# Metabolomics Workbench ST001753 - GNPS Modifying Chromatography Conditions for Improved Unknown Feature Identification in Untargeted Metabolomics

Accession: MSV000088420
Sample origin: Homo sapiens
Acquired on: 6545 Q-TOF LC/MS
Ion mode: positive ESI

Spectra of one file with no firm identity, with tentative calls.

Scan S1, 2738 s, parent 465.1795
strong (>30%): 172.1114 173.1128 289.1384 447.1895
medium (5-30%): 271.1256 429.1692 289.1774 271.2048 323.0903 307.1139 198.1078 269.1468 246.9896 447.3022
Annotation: Small ions: 172.1114 C12H14N+. No formula scored well. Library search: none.

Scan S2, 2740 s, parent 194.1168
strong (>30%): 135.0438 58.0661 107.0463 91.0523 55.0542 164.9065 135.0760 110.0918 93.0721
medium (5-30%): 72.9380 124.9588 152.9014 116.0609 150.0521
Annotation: Ion formula C11H16NO2+; adduct and structure open. Some main peaks are unassigned, so the spectrum may be mixed.

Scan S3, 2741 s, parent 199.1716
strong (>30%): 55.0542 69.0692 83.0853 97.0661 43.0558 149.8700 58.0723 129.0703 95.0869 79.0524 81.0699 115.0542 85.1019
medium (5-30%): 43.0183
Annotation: Small ions: 43.0183 C2H3O+. No formula scored well. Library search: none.

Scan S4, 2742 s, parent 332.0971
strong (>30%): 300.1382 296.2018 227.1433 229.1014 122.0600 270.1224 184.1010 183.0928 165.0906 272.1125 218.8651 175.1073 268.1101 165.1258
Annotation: Small ions: 122.0600 C7H8NO+. No formula scored well. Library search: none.

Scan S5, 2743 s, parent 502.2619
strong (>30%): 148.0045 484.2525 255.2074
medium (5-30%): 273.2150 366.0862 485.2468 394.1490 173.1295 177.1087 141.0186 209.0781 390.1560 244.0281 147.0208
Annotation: Mass differences fit H2O to 484.2525. Small ions: 141.0186 C6H5O4+. No formula scored well. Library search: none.

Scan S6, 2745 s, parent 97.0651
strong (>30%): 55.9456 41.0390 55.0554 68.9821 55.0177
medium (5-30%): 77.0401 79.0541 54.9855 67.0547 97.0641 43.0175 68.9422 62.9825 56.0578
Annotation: Tentative composition C6H9O+.

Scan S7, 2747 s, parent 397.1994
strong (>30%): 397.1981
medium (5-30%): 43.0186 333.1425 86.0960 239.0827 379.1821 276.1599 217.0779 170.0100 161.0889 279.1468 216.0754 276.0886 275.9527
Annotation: Small ions: 86.0960 C5H12N+, 43.0186 C2H3O+. Often a marker: 86.0960 (leucine or isoleucine immonium); isomers are possible. No formula scored well. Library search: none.

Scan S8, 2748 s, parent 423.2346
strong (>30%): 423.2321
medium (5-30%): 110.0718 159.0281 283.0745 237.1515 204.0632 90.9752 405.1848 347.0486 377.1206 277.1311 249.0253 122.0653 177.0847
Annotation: No formula scored well. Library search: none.

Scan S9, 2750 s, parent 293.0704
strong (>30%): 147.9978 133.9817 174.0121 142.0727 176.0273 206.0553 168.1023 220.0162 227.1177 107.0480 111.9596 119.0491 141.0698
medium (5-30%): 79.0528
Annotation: Small ions: 141.0698 C11H9+. No formula scored well. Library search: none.

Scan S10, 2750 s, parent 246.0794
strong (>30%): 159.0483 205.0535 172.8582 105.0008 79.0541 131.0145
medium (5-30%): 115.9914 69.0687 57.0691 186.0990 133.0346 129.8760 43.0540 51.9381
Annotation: Small ions: 79.0541 C6H7+, 57.0691 C4H9+, 43.0540 C3H7+. No formula scored well. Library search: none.

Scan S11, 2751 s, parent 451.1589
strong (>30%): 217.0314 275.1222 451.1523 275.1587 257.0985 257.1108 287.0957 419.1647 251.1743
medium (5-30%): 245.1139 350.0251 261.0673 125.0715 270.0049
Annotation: Small ions: 125.0715 C6H9N2O+. No formula scored well. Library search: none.

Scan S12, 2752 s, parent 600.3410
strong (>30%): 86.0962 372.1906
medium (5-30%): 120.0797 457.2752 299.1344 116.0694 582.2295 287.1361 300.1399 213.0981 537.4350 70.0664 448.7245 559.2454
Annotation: Small ions: 86.0962 C5H12N+. Often a marker: 86.0962 (leucine or isoleucine immonium); isomers are possible. No formula scored well. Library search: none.

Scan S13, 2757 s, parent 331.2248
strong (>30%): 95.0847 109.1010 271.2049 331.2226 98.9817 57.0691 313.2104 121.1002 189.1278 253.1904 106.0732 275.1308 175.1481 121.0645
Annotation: Mass differences fit C2H4O2 to 271.2049. Ranked ion formulas (unconfirmed): C21H31O3+ 0.87. If C21H31O3+: fragments: 271.2049 C19H27O+, 189.1278 C13H17O+, 175.1481 C13H19+, 121.1002 C9H13+, 121.0645 C8H9O+, 109.1010 C8H13+, 95.0847 C7H11+, 57.0691 C4H9+. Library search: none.

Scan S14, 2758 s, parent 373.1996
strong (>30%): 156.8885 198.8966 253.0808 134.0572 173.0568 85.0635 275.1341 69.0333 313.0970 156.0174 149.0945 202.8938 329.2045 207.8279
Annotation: No formula scored well. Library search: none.

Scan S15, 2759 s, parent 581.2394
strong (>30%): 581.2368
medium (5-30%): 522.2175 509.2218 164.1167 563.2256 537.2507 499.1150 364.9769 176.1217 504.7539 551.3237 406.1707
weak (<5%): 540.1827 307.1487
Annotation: Mass differences fit CO2 to 537.2507. No formula scored well. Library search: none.

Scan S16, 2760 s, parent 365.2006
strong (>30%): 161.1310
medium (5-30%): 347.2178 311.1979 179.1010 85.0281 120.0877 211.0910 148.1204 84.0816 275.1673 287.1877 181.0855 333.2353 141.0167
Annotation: Small ions: 85.0281 C4H5O2+. No formula scored well. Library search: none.

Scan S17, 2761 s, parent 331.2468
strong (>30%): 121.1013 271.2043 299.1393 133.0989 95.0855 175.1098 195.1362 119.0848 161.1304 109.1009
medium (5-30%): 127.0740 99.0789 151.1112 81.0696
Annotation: Small ions: 121.1013 C9H13+, 119.0848 C9H11+, 109.1009 C8H13+, 95.0855 C7H11+, 81.0696 C6H9+. No formula scored well. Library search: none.

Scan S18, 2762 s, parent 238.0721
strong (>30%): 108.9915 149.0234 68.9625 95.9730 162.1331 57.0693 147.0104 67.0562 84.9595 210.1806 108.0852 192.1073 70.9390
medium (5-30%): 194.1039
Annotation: Mass differences fit C3H9NO2 to 147.0104. Small ions: 57.0693 C4H9+. No formula scored well. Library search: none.

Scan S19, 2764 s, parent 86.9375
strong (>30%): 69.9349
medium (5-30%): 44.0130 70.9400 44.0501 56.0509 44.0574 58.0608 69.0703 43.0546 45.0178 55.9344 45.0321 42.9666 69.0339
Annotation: No formula scored well. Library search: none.

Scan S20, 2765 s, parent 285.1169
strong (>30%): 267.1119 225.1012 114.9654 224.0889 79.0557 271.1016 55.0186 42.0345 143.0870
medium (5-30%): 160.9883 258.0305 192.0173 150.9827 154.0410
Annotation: Small ions: 55.0186 C3H3O+, 42.0345 C2H4N+. No formula scored well. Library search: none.

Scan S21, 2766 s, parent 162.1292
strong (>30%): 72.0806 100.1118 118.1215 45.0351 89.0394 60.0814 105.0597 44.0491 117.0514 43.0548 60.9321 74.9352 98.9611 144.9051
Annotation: Small ions: 100.1118 C6H14N+, 72.0806 C4H10N+, 44.0491 C2H6N+, 43.0548 C3H7+. No formula scored well. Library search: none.

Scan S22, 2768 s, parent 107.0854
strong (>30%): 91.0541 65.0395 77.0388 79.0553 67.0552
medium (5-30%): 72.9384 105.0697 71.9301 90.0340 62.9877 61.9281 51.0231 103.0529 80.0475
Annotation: Tentative composition C8H11+. The call may need more than this one scan.

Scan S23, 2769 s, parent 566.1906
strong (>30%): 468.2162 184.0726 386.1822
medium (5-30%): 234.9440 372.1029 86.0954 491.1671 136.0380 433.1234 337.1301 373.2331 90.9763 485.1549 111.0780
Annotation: Mass differences fit H3PO4 to 468.2162. No formula scored well. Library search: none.

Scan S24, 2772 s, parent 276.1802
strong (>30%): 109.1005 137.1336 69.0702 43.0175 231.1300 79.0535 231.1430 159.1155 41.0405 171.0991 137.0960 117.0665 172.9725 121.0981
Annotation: Small ions: 109.1005 C8H13+, 69.0702 C5H9+, 43.0175 C2H3O+. No formula scored well. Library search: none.

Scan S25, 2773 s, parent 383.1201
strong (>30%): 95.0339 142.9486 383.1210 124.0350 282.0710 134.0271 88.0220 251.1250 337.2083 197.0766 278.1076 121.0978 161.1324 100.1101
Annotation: Small ions: 161.1324 C12H17+. No formula scored well. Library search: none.

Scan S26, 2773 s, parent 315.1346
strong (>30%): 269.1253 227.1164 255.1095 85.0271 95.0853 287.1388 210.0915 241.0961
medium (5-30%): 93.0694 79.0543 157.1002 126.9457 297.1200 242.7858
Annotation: Small ions: 157.1002 C12H13+, 95.0853 C7H11+, 93.0694 C7H9+, 79.0543 C6H7+. No formula scored well. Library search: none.

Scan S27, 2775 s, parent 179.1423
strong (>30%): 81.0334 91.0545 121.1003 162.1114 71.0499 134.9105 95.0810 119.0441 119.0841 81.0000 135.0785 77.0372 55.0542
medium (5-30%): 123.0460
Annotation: Ion formula C12H19O+; adduct and structure open. Some main peaks are unassigned, so the spectrum may be mixed.

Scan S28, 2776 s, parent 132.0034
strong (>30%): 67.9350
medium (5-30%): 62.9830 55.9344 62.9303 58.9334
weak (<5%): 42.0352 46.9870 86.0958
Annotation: Reads as inorganic or metal-containing ion. (p = 0.80)

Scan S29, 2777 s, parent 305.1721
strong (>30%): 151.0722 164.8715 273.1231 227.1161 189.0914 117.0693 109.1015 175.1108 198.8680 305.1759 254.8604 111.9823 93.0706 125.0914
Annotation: Small ions: 109.1015 C8H13+, 93.0706 C7H9+. No formula scored well. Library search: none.
